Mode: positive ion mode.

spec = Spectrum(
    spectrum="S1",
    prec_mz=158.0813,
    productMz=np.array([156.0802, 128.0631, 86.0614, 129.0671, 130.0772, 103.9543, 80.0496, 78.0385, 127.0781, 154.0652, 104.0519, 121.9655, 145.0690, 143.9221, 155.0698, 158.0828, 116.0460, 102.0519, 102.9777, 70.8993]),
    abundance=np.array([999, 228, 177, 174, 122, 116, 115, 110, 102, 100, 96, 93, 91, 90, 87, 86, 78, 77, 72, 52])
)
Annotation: Tentative composition C7H12NO3+. This scan alone may not settle the call. Some main peaks are unassigned, so the spectrum may be mixed. Elutes at 13.5 min.

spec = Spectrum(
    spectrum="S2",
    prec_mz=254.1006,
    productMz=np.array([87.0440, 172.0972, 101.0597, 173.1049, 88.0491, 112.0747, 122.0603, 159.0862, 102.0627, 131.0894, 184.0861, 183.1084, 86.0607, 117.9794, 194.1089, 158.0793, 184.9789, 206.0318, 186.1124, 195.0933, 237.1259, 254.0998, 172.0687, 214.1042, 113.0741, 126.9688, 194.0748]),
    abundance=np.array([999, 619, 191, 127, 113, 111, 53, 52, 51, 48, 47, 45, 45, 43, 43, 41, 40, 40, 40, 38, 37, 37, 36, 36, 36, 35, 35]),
    label=["C4H7O2+ (loss of C6H10NNaO3)", "C8H14NO3+ (loss of C2H3NaO2)", "C5H9O2+ (loss of C5H8NNaO3)", "", "", "", "C7H8NO+ (loss of C3H9NaO4)", "", "", "", "", "", "C4H8NO+ (loss of C6H9NaO4)", "", "", "C5H13NNaO3+ (loss of C5H4O2)", "", "", "", "", "", "C10H17NNaO5+ precursor", "", "", "", "", ""]
)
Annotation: Tentatively 2-[acetyl(2-acetyloxyethyl)amino]ethyl acetate, CC(=O)OCCN(CCOC(C)=O)C(C)=O (C10H17NO5, [M+Na]+). Confidence 0.60. Elutes at 13.9 min.
Candidates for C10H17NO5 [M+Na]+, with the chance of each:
2-[acetyl(2-acetyloxyethyl)amino]ethyl acetate, CC(=O)OCCN(CCOC(C)=O)C(C)=O: 60%
none of these: 40%

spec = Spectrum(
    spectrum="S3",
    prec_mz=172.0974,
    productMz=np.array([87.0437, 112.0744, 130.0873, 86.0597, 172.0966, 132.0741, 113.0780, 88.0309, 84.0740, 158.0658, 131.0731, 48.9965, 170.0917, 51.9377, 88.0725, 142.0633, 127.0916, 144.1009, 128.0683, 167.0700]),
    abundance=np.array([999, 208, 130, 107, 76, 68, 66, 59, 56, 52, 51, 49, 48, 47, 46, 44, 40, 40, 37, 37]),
    label=["C4H7O2+ (loss of C4H7NO)", "C6H10NO+ (loss of C2H4O2)", "C6H12NO2+ (loss of C2H2O)", "C4H8NO+ (loss of C4H6O2)", "", "", "", "", "", "", "", "", "", "", "", "", "", "", "", ""]
)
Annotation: C8H14NO3+; most likely C8H13NO3 as [M+H]+. No structure assigned. Confidence 0.83. Elutes at 14.0 min.

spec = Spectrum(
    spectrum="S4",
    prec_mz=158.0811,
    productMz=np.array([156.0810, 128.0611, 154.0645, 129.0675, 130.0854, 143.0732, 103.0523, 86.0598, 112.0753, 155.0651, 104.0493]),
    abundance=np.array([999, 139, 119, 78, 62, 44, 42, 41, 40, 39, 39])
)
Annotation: Tentative composition C7H12NO3+. This scan alone may not settle the call. Some main peaks are unassigned, so the spectrum may be mixed. Elutes at 14.0 min.

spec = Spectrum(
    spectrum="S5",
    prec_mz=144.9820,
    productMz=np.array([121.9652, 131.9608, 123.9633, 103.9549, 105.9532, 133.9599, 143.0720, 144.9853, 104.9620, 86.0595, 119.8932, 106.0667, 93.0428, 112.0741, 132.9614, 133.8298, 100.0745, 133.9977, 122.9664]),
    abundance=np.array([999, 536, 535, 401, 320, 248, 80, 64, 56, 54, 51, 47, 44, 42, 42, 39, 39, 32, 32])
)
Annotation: Reads as inorganic or metal-containing ion. Confidence 0.80. Elutes at 14.0 min.

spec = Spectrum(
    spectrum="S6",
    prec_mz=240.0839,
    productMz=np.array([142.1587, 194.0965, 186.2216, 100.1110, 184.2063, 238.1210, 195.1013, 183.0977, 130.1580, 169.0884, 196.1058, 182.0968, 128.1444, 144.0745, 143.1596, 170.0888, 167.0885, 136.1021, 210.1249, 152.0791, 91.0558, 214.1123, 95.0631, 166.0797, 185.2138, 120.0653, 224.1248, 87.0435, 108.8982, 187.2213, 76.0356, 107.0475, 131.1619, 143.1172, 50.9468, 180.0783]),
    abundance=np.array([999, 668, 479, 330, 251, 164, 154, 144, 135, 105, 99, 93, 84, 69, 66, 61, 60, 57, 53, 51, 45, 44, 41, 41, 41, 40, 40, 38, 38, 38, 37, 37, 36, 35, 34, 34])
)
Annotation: Tentative composition C9H15NNaO5+. This ion alone may not settle the call. Some main peaks are unassigned, so the spectrum may be mixed. Elutes at 14.0 min.

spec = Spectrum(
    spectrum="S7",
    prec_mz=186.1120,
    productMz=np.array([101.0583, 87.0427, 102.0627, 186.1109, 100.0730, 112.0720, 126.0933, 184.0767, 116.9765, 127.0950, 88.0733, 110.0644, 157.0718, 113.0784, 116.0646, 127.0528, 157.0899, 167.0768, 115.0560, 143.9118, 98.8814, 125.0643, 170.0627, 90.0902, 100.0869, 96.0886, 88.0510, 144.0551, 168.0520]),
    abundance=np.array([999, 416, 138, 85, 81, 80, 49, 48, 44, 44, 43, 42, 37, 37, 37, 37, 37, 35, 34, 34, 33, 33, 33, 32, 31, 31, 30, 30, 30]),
    label=["C5H9O2+ (loss of C4H7NO)", "C4H7O2+ (loss of C5H9NO)", "", "C9H16NO3+ precursor", "", "", "C7H12NO+ (loss of C2H4O2)", "", "", "", "", "", "", "", "", "", "", "", "", "", "", "", "", "", "", "", "", "", ""]
)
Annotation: The ion is C9H16NO3+. This scan alone may not settle the call. Confidence 0.97. Elutes at 14.0 min.

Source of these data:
Source given for the study: environmental samples
Instrument: maXis
Study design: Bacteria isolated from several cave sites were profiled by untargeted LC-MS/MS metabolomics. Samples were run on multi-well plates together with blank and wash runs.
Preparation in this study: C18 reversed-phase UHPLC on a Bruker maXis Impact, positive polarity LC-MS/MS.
Setting: cave
Material: bacterial isolate
Data set: Cave Bacteria Metabolic Profiling
Tags: Cave Bacteria
